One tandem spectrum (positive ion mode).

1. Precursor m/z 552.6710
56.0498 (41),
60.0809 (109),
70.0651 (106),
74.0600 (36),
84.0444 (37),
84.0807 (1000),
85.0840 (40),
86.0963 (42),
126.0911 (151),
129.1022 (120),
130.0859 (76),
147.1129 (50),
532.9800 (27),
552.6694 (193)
Low-mass fragments fit 130.0859 C6H12NO2+, 129.1022 C6H13N2O+, 126.0911 C7H12NO+, 84.0807 C5H10N+, 70.0651 C4H8N+, 60.0809 C3H10N+. No formula scored well. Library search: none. Observed at 2.9 min.

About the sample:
Sample origin: Mus musculus
MS platform: Q Exactive
Study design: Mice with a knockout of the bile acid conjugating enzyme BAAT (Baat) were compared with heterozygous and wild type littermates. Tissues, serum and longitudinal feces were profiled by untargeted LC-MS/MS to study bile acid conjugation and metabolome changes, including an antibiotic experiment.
Material: ileum
Extract: 70% methanol
Dataset: BAAT knockout mouse metabolome
MassIVE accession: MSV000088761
